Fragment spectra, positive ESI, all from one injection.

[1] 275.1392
**+++ [over 30%]** 275.139 [precursor]; 201.076
**++ [5 to 30%]** 247.145; 230.118 [C14H16NO2+ (CH3NO lost)]; 199.096; 188.107 [C12H14NO+ (C3H5NO2 lost)]; 169.122; 165.091 [C10H13O2+ (C5H6N2O lost)]; 161.096 [C11H13O+ (C4H6N2O2 lost)]; 159.065; 155.070 [C8H11O3+ (C7H8N2 lost)]; 153.091 [C9H13O2+ (C6H6N2O lost)]; 151.075 [C9H11O2+ (C6H8N2O lost)]; 141.054 [C7H9O3+ (C8H10N2 lost)]; 123.080 [C8H11O+ (C7H8N2O2 lost)]; 122.060 [C7H8NO+ (C8H11NO2 lost)]; 113.060 [C6H9O2+ (C9H10N2O lost)]; 93.070 [C7H9+ (C8H10N2O3 lost)]
ID: Tentative composition C15H19N2O3+. Observed at 259 s.

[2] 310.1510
**+++ [over 30%]** 310.151 [precursor]
**++ [5 to 30%]** 99.044 [C5H7O2+]
**+ [up to 5%]** 293.148; 292.191; 292.141; 292.118; 292.082; 278.102; 264.158; 264.123; 260.091; 250.130; 246.112; 246.077; 242.138; 232.096; 124.076 [C7H10NO+ (C5H14O7 lost)]; 117.054 [C5H9O3+ (C7H15NO5 lost)]
ID: Tentative composition C12H24NO8+. This ion alone may not settle the call. Observed at 244 s.

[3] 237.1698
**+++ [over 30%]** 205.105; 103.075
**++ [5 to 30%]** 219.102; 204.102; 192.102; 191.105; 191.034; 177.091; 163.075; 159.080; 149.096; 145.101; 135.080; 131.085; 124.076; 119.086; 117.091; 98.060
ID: Low-mass fragments fit 124.076 C7H10NO+, 117.091 C6H13O2+, 103.075 C5H11O2+, 98.060 C5H8NO+. Observed at 241 s.

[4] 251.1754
**+++ [over 30%]** 251.175 [precursor]; 233.165 [C14H21N2O+ (H2O lost)]; 101.060 [C5H9O2+ (C9H14N2 lost)]
**++ [5 to 30%]** 219.123; 205.170 [C13H21N2+ (CH2O2 lost)]; 133.086; 113.060 [C6H9O2+ (C8H14N2 lost)]; 89.060
ID: Likely formula C14H22N2O2 ([M+H]+, ion C14H23N2O2+). Observed at 245 s.
Ranked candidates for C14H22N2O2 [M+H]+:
  CC(C)(Cc1ncc(C2CCCCC2)[nH]1)C(=O)O, p=0.28
  none of these, p=0.72

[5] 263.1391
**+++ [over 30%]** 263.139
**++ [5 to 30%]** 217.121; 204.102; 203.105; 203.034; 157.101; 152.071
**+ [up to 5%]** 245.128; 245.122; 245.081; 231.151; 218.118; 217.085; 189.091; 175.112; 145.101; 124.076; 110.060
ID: Precursor loses H2O to 245.128, CH3NO to 218.118. Low-mass fragments fit 157.101 C12H13+, 152.071 C8H10NO2+, 145.101 C11H13+, 124.076 C7H10NO+, 110.060 C6H8NO+. Observed at 278 s.

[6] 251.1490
**+++ [over 30%]** 117.055 [C5H9O3+ (C6H14O3 lost)]; 101.060 [C5H9O2+ (C6H14O4 lost)]
**++ [5 to 30%]** 234.113; 233.165; 219.123 [C10H19O5+ (CH4O lost)]; 206.117; 205.170; 133.086 [C6H13O3+ (C5H10O3 lost)]; 113.060 [C6H9O2+ (C5H14O4 lost)]; 103.039 [C4H7O3+ (C7H16O3 lost)]; 99.080 [C6H11O+ (C5H12O5 lost)]; 89.060 [C4H9O2+ (C7H14O4 lost)]
**+ [up to 5%]** 205.085; 178.123
ID: Likely formula C11H22O6 ([M+H]+, ion C11H23O6+). Observed at 247 s.

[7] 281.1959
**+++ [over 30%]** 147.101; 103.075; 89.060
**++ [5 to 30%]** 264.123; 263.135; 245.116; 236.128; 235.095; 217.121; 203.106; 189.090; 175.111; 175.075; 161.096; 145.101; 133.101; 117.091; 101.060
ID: Low-mass fragments fit 147.101 C7H15O3+, 117.091 C6H13O2+, 103.075 C5H11O2+, 89.060 C4H9O2+. Ranked ion formulas (unconfirmed): C13H29O6+ (score 0.23, explains 45%). Observed at 257 s.

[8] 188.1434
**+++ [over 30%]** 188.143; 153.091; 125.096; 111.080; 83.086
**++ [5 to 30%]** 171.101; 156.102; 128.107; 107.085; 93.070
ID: Low-mass fragments fit 107.085 C8H11+, 93.070 C7H9+, 83.086 C6H11+. Observed at 262 s.

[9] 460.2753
**+++ [over 30%]** 133.086 [C6H13O3+ (piece *CCOCCOCCO)]; 117.055 [C5H9O3+]; 89.060 [C4H9O2+ (piece *CCOCCO)]
**++ [5 to 30%]** 177.112 [C8H17O4+ (piece *CCOCCOCCOCCO)]; 161.081 [C7H13O4+]; 87.044 [C4H7O2+]
ID: Likely COC(=O)COCCOCCOCCOCCOCCOCCOCCOCCO (C19H38O11, [M+NH4]+). Class: Carboxylic acids and derivatives. Observed at 276 s.
Ranked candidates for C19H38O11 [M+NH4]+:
  COC(=O)COCCOCCOCCOCCOCCOCCOCCOCCO, p=0.74
  O=C(O)CCOCCOCCOCCOCCOCCOCCOCCOCCO, p=0.05
  none of these, p=0.21

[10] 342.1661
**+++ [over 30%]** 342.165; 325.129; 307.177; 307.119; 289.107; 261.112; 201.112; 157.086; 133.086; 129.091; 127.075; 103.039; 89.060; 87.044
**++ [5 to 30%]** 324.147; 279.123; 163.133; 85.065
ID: Low-mass fragments fit 163.133 C8H19O3+, 157.086 C8H13O3+, 133.086 C6H13O3+, 129.091 C7H13O2+, 127.075 C7H11O2+, 103.039 C4H7O3+, 89.060 C4H9O2+, 87.044 C4H7O2+, 85.065 C5H9O+. Observed at 248 s.

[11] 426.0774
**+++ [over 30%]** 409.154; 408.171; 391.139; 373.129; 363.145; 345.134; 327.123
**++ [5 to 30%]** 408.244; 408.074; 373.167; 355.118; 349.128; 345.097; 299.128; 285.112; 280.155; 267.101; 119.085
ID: Low-mass fragments fit 119.085 C9H11+. Observed at 250 s.

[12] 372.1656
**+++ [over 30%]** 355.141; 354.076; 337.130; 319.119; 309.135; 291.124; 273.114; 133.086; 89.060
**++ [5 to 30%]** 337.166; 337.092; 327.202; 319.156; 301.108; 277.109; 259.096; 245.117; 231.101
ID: The ion is C17H26NO8+. This scan alone may not settle the call. Observed at 241 s.

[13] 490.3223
**+++ [over 30%]** 133.086 [C6H13O3+]; 89.060 [C4H9O2+]
**++ [5 to 30%]** 473.295 [C21H45O11+ (NH3 lost)]; 177.112 [C8H17O4+]; 147.101 [C7H15O3+ (piece *CCOCCOCCOC)]; 87.044 [C4H7O2+]
ID: Likely COCCOCCOCCOCCOCCOCCOCCOCCOCCOCCO (C21H44O11, [M+NH4]+). Class: Organooxygen compounds. Observed at 267 s.
Ranked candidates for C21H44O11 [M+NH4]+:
  COCCOCCOCCOCCOCCOCCOCCOCCOCCOCCO, p=0.73
  none of these, p=0.27

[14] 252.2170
**+++ [over 30%]** 207.159 [C10H23O4+ (C2H7N lost)]; 131.107 [C7H15O2+ (C5H15NO2 lost)]; 118.094; 117.091 [C6H13O2+ (C6H17NO2 lost)]
**++ [5 to 30%]** 234.148; 234.112; 234.077; 220.098; 206.116; 192.101; 176.136; 174.055; 156.044; 130.065; 117.055 [C5H9O3+ (C7H21NO lost)]; 100.084; 99.080 [C6H11O+ (C6H19NO3 lost)]; 81.070 [C6H9+ (C6H21NO4 lost)]
ID: Likely formula C12H26O4 ([M+NH4]+, ion C12H30NO4+). This scan alone may not settle the call. Observed at 273 s.

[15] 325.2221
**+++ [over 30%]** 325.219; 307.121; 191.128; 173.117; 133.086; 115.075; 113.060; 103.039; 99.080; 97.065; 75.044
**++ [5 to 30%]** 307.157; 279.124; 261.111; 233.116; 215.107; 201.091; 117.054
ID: Low-mass fragments fit 133.086 C6H13O3+, 117.054 C5H9O3+, 115.075 C6H11O2+, 113.060 C6H9O2+, 103.039 C4H7O3+, 99.080 C6H11O+, 97.065 C6H9O+, 75.044 C3H7O2+. Observed at 257 s.

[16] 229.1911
**+++ [over 30%]** 229.191 [precursor]; 173.165 [C9H21N2O+ (C3H4O lost)]; 156.138 [C9H18NO+ (C3H7NO lost)]; 100.112 [C6H14N+ (C6H11NO2 lost)]
**++ [5 to 30%]** 211.181 [C12H23N2O+ (H2O lost)]; 179.070; 169.086; 165.091; 151.075; 137.060; 123.080 [C8H11O+ (C4H14N2O lost)]; 109.065 [C7H9O+ (C5H16N2O lost)]; 107.086 [C8H11+ (C4H14N2O2 lost)]; 86.060 [C4H8NO+ (C8H17NO lost)]
**+ [up to 5%]** 211.096; 183.102; 117.139 [C6H17N2+ (C6H8O2 lost)]; 95.085 [C7H11+ (C5H14N2O2 lost)]
ID: [M+H]+ of C12H24N2O2; best candidate, uncertain: N-[6-(propanoylamino)hexyl]propanamide, CCC(=O)NCCCCCCNC(=O)CC. Class: Carboxylic acids and derivatives. Observed at 256 s.
Ranked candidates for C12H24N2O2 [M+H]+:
  N-[6-(propanoylamino)hexyl]propanamide, CCC(=O)NCCCCCCNC(=O)CC, p=0.53
  none of these, p=0.47

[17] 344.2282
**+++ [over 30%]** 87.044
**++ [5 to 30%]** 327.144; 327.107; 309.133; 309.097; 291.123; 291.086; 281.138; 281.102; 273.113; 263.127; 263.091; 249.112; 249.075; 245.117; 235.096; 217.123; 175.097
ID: Tentative composition C14H34NO8+. This ion alone may not settle the call. Observed at 244 s.

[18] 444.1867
**+++ [over 30%]** 427.165; 409.153; 391.139 [C20H23O8+ (2 H2O + NH3 lost)]; 381.160; 381.112; 373.127 [C20H21O7+ (H9NO3 lost)]; 363.144 [C19H23O7+ (CH7NO3 lost)]; 349.129 [C18H21O7+ (C2H9NO3 lost)]; 345.133 [C19H21O6+ (CH9NO4 lost)]; 335.113 [C17H19O7+ (C3H11NO3 lost)]; 331.118 [C18H19O6+ (C2H11NO4 lost)]; 303.123 [C17H19O5+ (C3H11NO5 lost)]; 285.112 [C17H17O4+ (C3H13NO6 lost)]; 117.055 [C5H9O3+]; 89.060 [C4H9O2+]
**++ [5 to 30%]** 363.107 [C18H19O8+ (C2H11NO2 lost)]; 313.107 [C18H17O5+ (C2H13NO5 lost)]; 289.108
ID: Likely formula C20H26O10 ([M+NH4]+, ion C20H30NO10+). Observed at 260 s.

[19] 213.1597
**+++ [over 30%]** 129.102 [C6H13N2O+ (C5H8O lost)]
**++ [5 to 30%]** 195.102; 181.085; 181.050; 163.075; 153.091 [C9H13O2+ (C2H8N2 lost)]; 153.055; 149.096 [C10H13O+ (CH8N2O lost)]; 139.039; 135.081 [C9H11O+ (C2H10N2O lost)]; 125.096 [C8H13O+ (C3H8N2O lost)]; 113.060 [C6H9O2+ (C5H12N2 lost)]; 111.080 [C7H11O+ (C4H10N2O lost)]; 109.065 [C7H9O+ (C4H12N2O lost)]; 107.086 [C8H11+ (C3H10N2O2 lost)]; 93.070 [C7H9+ (C4H12N2O2 lost)]; 85.065 [C5H9O+ (C6H12N2O lost)]; 84.081 [C5H10N+ (C6H11NO2 lost)]
ID: Likely formula C11H20N2O2 ([M+H]+, ion C11H21N2O2+). Observed at 274 s.

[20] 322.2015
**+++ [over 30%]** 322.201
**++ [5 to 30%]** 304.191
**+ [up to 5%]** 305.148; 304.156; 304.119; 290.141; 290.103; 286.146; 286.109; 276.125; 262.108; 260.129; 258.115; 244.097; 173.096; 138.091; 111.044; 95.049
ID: The ion is C18H28NO4+. Observed at 245 s.

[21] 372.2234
**+++ [over 30%]** 117.055 [C5H9O3+]
**++ [5 to 30%]** 355.196 [C15H31O9+ (NH3 lost)]; 177.112 [C8H17O4+ (piece *CCOCCOCCOCCO)]; 161.081 [C7H13O4+]; 133.086 [C6H13O3+ (piece *CCOCCOCCO)]; 89.060 [C4H9O2+ (piece *CCOCCO)]
ID: Likely COC(=O)COCCOCCOCCOCCOCCOCCO (C15H30O9, [M+NH4]+). Class: Carboxylic acids and derivatives. Observed at 245 s.
Ranked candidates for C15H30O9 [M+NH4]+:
  COC(=O)COCCOCCOCCOCCOCCOCCO, p=0.73
  O=C(O)CCOCCOCCOCCOCCOCCOCCO, p=0.05
  none of these, p=0.22

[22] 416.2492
**+++ [over 30%]** 117.055 [C5H9O3+]; 89.060 [C4H9O2+]
**++ [5 to 30%]** 399.222 [C17H35O10+ (NH3 lost)]; 177.112 [C8H17O4+]; 161.081 [C7H13O4+]; 133.086 [C6H13O3+]
ID: [M+NH4]+ of C17H34O10; a weak lead is COC(=O)COCCOCCOCCOCCOCCOCCOCCO or something close to it. Class: Carboxylic acids and derivatives. Observed at 262 s.
Ranked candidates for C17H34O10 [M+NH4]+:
  COC(=O)COCCOCCOCCOCCOCCOCCOCCO, p=0.38
  none of these, p=0.62

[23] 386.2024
**+++ [over 30%]** 127.075 [C7H11O2+]; 117.055 [C5H9O3+]; 103.039 [C4H7O3+]
**++ [5 to 30%]** 369.157; 369.118; 351.201; 351.145; 351.107; 333.134; 323.113; 305.139; 305.102; 287.128; 161.081 [C7H13O4+]; 157.086 [C8H13O3+]; 133.086 [C6H13O3+]; 103.075 [C5H11O2+]; 89.060 [C4H9O2+]
ID: Tentative composition C15H32NO10+. Observed at 254 s.

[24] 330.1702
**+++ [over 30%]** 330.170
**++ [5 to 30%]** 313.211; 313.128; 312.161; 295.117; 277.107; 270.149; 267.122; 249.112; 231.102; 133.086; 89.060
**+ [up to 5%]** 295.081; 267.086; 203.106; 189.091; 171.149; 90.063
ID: Tentative composition C19H24NO4+. Observed at 238 s.

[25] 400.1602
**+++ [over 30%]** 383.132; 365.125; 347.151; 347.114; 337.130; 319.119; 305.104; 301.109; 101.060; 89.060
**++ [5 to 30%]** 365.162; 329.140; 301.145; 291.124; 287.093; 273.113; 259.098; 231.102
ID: The ion is C18H26NO9+. This scan alone may not settle the call. Observed at 240 s.

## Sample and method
Source given for the study: environmental samples
Mass spectrometer: Q Exactive
Preparation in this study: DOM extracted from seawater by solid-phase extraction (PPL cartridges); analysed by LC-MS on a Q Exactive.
Sample: extract: solid-phase extraction (PPL); material: coral reef seawater dissolved organic matter; setting: coral reef; method: Q Exactive LC-MS
Dataset: DOM - Curacao Coral Reef
Keywords: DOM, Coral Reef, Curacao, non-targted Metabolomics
